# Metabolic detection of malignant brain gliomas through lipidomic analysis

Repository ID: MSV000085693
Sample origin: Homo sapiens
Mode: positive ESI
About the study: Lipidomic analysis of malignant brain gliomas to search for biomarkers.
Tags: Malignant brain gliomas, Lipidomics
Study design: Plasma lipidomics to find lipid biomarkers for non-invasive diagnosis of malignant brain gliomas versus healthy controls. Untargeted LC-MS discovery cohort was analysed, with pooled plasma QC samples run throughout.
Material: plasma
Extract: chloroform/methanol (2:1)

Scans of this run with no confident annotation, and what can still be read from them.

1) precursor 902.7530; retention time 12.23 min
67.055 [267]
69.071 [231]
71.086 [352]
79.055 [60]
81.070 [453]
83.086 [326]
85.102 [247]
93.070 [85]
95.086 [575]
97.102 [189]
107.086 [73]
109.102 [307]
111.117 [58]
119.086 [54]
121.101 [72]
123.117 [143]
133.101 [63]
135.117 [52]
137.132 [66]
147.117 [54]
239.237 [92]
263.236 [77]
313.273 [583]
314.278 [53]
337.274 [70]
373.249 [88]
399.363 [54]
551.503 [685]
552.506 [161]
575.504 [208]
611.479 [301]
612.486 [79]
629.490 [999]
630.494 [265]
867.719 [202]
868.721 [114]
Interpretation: Ion formula probably C59H100NO5+. Another ion of the same compound would help confirm this. Confidence 0.51.
Annotated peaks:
868.721 C58H94NO4+ (loss of CH6O)
867.719 C59H95O4+ (loss of H2O + NH3)
629.490 C43H65O3+
575.504 C37H67O4+
551.503 C35H67O4+
399.363 C28H47O+
337.274 C21H37O3+
313.273 C19H37O3+
263.236 C18H31O+
239.237 C16H31O+
147.117 C11H15+
137.132 C10H17+
135.117 C10H15+
133.101 C10H13+
123.117 C9H15+
121.101 C9H13+
119.086 C9H11+
111.117 C8H15+
109.102 C8H13+
107.086 C8H11+
97.102 C7H13+
95.086 C7H11+
93.070 C7H9+
85.102 C6H13+
83.086 C6H11+
81.070 C6H9+
79.055 C6H7+
71.086 C5H11+
69.071 C5H9+
67.055 C5H7+

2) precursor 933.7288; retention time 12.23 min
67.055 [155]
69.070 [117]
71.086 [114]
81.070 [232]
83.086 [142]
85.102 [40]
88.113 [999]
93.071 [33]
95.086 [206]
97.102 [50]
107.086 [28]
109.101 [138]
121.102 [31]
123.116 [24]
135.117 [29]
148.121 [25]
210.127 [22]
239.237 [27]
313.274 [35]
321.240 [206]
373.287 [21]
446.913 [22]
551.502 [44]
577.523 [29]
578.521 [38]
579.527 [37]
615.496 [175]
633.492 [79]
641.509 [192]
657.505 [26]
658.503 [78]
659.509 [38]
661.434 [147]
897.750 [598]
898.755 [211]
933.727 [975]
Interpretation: Ion formula probably C58H102KO6+. Another ion of the same compound would help confirm this.

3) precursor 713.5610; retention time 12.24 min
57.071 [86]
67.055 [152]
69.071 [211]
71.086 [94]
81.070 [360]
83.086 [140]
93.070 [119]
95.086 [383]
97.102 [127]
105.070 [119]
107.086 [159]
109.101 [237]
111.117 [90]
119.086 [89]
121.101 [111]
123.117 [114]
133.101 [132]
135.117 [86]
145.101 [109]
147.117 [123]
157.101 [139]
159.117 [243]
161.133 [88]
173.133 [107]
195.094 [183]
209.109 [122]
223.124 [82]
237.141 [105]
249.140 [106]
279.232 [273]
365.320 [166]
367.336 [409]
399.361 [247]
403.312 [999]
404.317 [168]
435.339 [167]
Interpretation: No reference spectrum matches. Formula: undetermined. Low-mass fragments fit 173.133 C13H17+, 161.133 C12H17+, 145.101 C11H13+, 133.101 C10H13+, 123.117 C9H15+, 121.101 C9H13+, 119.086 C9H11+, 111.117 C8H15+, 109.101 C8H13+, 107.086 C8H11+, 105.070 C8H9+, 97.102 C7H13+, 95.086 C7H11+, 93.070 C7H9+, 83.086 C6H11+, 81.070 C6H9+, 71.086 C5H11+, 69.071 C5H9+, 67.055 C5H7+, 57.071 C4H9+.

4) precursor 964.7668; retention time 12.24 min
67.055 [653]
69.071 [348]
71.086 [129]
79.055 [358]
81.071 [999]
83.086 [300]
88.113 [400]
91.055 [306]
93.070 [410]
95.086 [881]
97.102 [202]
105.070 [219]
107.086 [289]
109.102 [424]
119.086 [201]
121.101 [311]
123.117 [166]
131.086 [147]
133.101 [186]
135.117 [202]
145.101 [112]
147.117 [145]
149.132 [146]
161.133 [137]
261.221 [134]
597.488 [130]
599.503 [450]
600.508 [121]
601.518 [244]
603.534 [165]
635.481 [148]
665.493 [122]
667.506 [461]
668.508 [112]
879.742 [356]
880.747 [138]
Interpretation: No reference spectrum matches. Formula: undetermined. Low-mass fragments fit 161.133 C12H17+, 147.117 C11H15+, 145.101 C11H13+, 135.117 C10H15+, 133.101 C10H13+, 131.086 C10H11+, 123.117 C9H15+, 121.101 C9H13+, 119.086 C9H11+, 109.102 C8H13+, 107.086 C8H11+, 105.070 C8H9+, 97.102 C7H13+, 95.086 C7H11+, 93.070 C7H9+, 91.055 C7H7+, 88.113 C5H14N+, 83.086 C6H11+, 81.071 C6H9+, 79.055 C6H7+, 71.086 C5H11+, 69.071 C5H9+, 67.055 C5H7+.

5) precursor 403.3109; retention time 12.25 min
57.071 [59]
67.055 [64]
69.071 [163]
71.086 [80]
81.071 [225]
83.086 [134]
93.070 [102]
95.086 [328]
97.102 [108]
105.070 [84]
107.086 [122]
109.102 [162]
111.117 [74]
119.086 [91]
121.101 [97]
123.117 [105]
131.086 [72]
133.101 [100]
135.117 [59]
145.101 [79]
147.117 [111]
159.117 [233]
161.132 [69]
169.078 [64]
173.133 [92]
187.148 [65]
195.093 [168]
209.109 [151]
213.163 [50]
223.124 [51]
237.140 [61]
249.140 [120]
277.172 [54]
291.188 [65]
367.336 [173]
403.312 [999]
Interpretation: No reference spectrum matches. Ranked ion formulas (unconfirmed): C28H39N2+ (score 0.40, explains 94%). Losses from the precursor: HCl to 367.336. Low-mass fragments fit 173.133 C13H17+, 159.117 C12H15+, 145.101 C11H13+, 135.117 C10H15+, 133.101 C10H13+, 131.086 C10H11+, 123.117 C9H15+, 121.101 C9H13+, 119.086 C9H11+, 111.117 C8H15+, 109.102 C8H13+, 107.086 C8H11+, 105.070 C8H9+, 97.102 C7H13+, 95.086 C7H11+, 93.070 C7H9+, 83.086 C6H11+, 81.071 C6H9+, 71.086 C5H11+, 69.071 C5H9+, 67.055 C5H7+, 57.071 C4H9+.

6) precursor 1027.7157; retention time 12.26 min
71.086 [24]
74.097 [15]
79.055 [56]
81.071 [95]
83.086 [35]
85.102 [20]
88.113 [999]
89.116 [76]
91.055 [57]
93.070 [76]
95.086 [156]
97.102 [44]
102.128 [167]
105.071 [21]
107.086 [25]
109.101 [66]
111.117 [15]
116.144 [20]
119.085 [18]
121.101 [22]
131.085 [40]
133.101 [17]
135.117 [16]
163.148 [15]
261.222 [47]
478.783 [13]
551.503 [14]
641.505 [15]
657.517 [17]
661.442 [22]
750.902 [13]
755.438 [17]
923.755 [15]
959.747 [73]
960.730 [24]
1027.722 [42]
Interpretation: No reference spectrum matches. Formula: undetermined. Low-mass fragments fit 109.101 C8H13+, 102.128 C6H16N+, 95.086 C7H11+, 93.070 C7H9+, 91.055 C7H7+, 88.113 C5H14N+, 81.071 C6H9+, 79.055 C6H7+.

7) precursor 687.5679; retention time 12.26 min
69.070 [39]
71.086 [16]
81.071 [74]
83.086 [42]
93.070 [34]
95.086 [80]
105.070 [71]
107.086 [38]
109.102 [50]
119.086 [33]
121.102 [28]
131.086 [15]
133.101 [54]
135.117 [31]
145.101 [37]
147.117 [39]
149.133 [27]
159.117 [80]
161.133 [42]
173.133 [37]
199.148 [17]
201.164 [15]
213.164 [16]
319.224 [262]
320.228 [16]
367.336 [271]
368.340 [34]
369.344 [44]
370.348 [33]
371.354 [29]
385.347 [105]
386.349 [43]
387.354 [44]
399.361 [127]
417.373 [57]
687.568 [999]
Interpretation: Ion C45H76NaO3+, likely [M+Na]+ of C45H76O3; structure open. Likely class: Steroids and steroid derivatives. Another ion of the same compound would help confirm this. Confidence 0.80.
Annotated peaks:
687.568 precursor
371.354 C23H47O3+
319.224 C18H32NaO3+
213.164 C16H21+
201.164 C15H21+
199.148 C15H19+
173.133 C13H17+
161.133 C12H17+
159.117 C12H15+
149.133 C11H17+
147.117 C11H15+
145.101 C11H13+
135.117 C10H15+
133.101 C10H13+
131.086 C10H11+
121.102 C9H13+
119.086 C9H11+
109.102 C8H13+
107.086 C8H11+
105.070 C8H9+
95.086 C7H11+
93.070 C7H9+
83.086 C6H11+
81.071 C6H9+
71.086 C5H11+
69.070 C5H9+

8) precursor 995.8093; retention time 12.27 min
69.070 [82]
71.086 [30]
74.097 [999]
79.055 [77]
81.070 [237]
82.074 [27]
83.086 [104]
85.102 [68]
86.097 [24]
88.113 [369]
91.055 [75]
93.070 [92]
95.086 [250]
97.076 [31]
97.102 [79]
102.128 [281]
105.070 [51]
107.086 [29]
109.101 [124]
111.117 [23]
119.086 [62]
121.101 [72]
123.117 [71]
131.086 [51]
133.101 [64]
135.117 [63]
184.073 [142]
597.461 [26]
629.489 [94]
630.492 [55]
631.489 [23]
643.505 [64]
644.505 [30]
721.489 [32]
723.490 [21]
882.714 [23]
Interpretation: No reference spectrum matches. Formula: undetermined. Low-mass fragments fit 135.117 C10H15+, 133.101 C10H13+, 131.086 C10H11+, 123.117 C9H15+, 121.101 C9H13+, 119.086 C9H11+, 109.101 C8H13+, 105.070 C8H9+, 102.128 C6H16N+, 97.102 C7H13+, 95.086 C7H11+, 93.070 C7H9+, 91.055 C7H7+, 88.113 C5H14N+, 85.102 C6H13+, 83.086 C6H11+, 81.070 C6H9+, 79.055 C6H7+, 74.097 C4H12N+, 69.070 C5H9+.

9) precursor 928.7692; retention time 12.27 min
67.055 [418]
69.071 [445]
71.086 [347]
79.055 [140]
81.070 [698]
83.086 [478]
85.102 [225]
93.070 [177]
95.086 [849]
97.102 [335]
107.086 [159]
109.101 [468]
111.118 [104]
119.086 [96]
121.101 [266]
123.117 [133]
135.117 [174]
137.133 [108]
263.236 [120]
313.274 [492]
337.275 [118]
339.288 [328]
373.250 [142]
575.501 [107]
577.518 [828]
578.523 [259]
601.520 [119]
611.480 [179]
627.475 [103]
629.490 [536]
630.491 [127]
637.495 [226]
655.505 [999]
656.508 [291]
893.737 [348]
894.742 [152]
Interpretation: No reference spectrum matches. Formula: undetermined. Losses from the precursor: H2O + NH3 to 893.737. Low-mass fragments fit 137.133 C10H17+, 135.117 C10H15+, 123.117 C9H15+, 121.101 C9H13+, 119.086 C9H11+, 111.118 C8H15+, 109.101 C8H13+, 107.086 C8H11+, 97.102 C7H13+, 95.086 C7H11+, 93.070 C7H9+, 85.102 C6H13+, 83.086 C6H11+, 81.070 C6H9+, 79.055 C6H7+, 71.086 C5H11+, 69.071 C5H9+, 67.055 C5H7+.

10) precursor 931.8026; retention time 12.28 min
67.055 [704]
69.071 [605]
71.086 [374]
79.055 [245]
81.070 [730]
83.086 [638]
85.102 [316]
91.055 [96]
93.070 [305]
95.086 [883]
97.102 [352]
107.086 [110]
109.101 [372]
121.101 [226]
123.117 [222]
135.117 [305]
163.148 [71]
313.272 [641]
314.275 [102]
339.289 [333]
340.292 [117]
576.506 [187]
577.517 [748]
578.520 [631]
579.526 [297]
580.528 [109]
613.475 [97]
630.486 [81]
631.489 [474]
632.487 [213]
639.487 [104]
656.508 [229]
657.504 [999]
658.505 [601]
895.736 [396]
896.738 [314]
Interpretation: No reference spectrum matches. Formula: undetermined. Low-mass fragments fit 135.117 C10H15+, 123.117 C9H15+, 121.101 C9H13+, 109.101 C8H13+, 107.086 C8H11+, 97.102 C7H13+, 95.086 C7H11+, 93.070 C7H9+, 91.055 C7H7+, 85.102 C6H13+, 83.086 C6H11+, 81.070 C6H9+, 79.055 C6H7+, 71.086 C5H11+, 69.071 C5H9+, 67.055 C5H7+.

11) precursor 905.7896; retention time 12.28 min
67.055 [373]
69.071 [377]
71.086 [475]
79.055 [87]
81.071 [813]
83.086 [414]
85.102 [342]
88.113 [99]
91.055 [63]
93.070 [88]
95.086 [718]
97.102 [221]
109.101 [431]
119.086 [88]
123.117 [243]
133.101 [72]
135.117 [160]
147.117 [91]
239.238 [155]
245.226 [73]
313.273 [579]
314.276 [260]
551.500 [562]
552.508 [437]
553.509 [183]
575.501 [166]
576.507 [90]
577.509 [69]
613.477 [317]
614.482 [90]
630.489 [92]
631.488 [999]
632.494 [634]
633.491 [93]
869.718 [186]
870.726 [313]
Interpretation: Ion formula probably C55H105N2O7+. Another ion of the same compound would help confirm this. Confidence 0.80.
Annotated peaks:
613.477 C34H65N2O7+
313.273 C19H37O3+
245.226 C18H29+
239.238 C16H31O+
147.117 C11H15+
135.117 C10H15+
133.101 C10H13+
123.117 C9H15+
119.086 C9H11+
109.101 C8H13+
97.102 C7H13+
95.086 C7H11+
93.070 C7H9+
91.055 C7H7+
88.113 C5H14N+
85.102 C6H13+
83.086 C6H11+
81.071 C6H9+
79.055 C6H7+
71.086 C5H11+
69.071 C5H9+
67.055 C5H7+

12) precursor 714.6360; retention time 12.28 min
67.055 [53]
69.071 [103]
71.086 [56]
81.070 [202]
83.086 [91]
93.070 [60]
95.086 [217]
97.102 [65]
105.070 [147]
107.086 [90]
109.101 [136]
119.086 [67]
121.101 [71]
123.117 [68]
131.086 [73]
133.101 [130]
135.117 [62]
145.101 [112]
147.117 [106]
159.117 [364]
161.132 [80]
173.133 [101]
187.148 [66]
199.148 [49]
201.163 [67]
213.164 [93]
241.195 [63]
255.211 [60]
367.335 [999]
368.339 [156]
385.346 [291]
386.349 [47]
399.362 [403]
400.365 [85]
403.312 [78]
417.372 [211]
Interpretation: Ion C46H84NO4+, likely [M+NH4]+ of C46H80O4; structure open. Confidence 0.71.
Annotated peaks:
417.372 C28H49O2+
399.362 C28H47O+
385.346 C27H45O+
367.335 C27H43+
255.211 C19H27+
241.195 C18H25+
213.164 C16H21+
201.163 C15H21+
199.148 C15H19+
187.148 C14H19+
173.133 C13H17+
161.132 C12H17+
159.117 C12H15+
147.117 C11H15+
145.101 C11H13+
135.117 C10H15+
133.101 C10H13+
131.086 C10H11+
123.117 C9H15+
121.101 C9H13+
119.086 C9H11+
109.101 C8H13+
107.086 C8H11+
105.070 C8H9+
97.102 C7H13+
95.086 C7H11+
93.070 C7H9+
83.086 C6H11+
81.070 C6H9+
71.086 C5H11+
69.071 C5H9+
67.055 C5H7+
Candidates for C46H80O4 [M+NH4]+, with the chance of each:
CCCCCCCCC=CCCCCCCCCOC(=O)OC1CC(O)CC2=CCC3C4CCC(C(C)CCCC(C)C)C4(C)CCC3C21C 10%
none of these 90%

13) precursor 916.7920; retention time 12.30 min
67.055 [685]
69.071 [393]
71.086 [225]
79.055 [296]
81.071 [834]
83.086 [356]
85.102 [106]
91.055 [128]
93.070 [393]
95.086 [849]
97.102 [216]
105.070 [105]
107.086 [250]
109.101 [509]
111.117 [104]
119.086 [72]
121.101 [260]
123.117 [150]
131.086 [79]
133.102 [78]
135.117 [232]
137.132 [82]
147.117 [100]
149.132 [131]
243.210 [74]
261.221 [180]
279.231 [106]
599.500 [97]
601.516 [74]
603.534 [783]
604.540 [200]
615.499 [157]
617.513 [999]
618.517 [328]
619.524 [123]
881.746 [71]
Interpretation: Ion formula probably C57H106NO7+.
Annotated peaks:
617.513 C39H69O5+
615.499 C39H67O5+
603.534 C39H71O4+
279.231 C18H31O2+
261.221 C18H29O+
243.210 C18H27+
149.132 C11H17+
147.117 C11H15+
137.132 C10H17+
135.117 C10H15+
133.102 C10H13+
131.086 C10H11+
123.117 C9H15+
121.101 C9H13+
119.086 C9H11+
111.117 C8H15+
109.101 C8H13+
107.086 C8H11+
105.070 C8H9+
97.102 C7H13+
95.086 C7H11+
93.070 C7H9+
91.055 C7H7+
85.102 C6H13+
83.086 C6H11+
81.071 C6H9+
79.055 C6H7+
71.086 C5H11+
69.071 C5H9+
67.055 C5H7+

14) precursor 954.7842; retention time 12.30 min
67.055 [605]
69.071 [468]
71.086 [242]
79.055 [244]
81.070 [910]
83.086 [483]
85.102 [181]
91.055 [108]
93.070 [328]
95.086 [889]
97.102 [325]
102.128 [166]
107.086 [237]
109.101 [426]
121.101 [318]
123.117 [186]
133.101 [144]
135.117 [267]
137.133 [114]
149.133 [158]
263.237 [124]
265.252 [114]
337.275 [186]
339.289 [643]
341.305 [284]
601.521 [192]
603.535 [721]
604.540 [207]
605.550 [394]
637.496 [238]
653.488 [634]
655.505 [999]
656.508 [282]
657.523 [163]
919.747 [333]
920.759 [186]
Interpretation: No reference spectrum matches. Formula: undetermined. Losses from the precursor: H2O + NH3 to 919.747. Low-mass fragments fit 149.133 C11H17+, 137.133 C10H17+, 135.117 C10H15+, 133.101 C10H13+, 123.117 C9H15+, 121.101 C9H13+, 109.101 C8H13+, 107.086 C8H11+, 102.128 C6H16N+, 97.102 C7H13+, 95.086 C7H11+, 93.070 C7H9+, 91.055 C7H7+, 85.102 C6H13+, 83.086 C6H11+, 81.070 C6H9+, 79.055 C6H7+, 71.086 C5H11+, 69.071 C5H9+, 67.055 C5H7+.

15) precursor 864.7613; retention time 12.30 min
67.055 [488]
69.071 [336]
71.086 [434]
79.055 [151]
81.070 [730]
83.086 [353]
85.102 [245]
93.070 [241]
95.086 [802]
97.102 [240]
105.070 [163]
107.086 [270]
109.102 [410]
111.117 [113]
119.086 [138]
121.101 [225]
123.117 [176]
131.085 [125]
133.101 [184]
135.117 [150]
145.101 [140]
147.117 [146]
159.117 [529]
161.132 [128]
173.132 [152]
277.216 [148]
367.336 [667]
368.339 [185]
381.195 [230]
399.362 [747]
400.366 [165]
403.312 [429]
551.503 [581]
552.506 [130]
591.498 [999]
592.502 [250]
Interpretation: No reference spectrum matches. Formula: undetermined. Low-mass fragments fit 147.117 C11H15+, 145.101 C11H13+, 135.117 C10H15+, 123.117 C9H15+, 121.101 C9H13+, 119.086 C9H11+, 111.117 C8H15+, 109.102 C8H13+, 107.086 C8H11+, 105.070 C8H9+, 97.102 C7H13+, 95.086 C7H11+, 93.070 C7H9+, 85.102 C6H13+, 83.086 C6H11+, 81.070 C6H9+, 79.055 C6H7+, 71.086 C5H11+, 69.071 C5H9+, 67.055 C5H7+.

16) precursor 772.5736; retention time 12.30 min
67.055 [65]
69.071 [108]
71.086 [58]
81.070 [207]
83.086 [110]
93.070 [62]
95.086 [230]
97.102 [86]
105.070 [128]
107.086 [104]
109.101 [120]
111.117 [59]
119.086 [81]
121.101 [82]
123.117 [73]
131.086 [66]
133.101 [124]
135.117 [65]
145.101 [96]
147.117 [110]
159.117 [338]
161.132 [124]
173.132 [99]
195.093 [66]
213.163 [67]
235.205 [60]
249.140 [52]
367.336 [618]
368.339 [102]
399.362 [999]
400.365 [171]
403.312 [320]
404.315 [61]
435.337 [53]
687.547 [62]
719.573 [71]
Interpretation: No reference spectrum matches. Formula: undetermined. Low-mass fragments fit 161.132 C12H17+, 145.101 C11H13+, 135.117 C10H15+, 133.101 C10H13+, 131.086 C10H11+, 123.117 C9H15+, 121.101 C9H13+, 119.086 C9H11+, 111.117 C8H15+, 109.101 C8H13+, 107.086 C8H11+, 105.070 C8H9+, 97.102 C7H13+, 95.086 C7H11+, 93.070 C7H9+, 83.086 C6H11+, 81.070 C6H9+, 71.086 C5H11+, 69.071 C5H9+, 67.055 C5H7+.
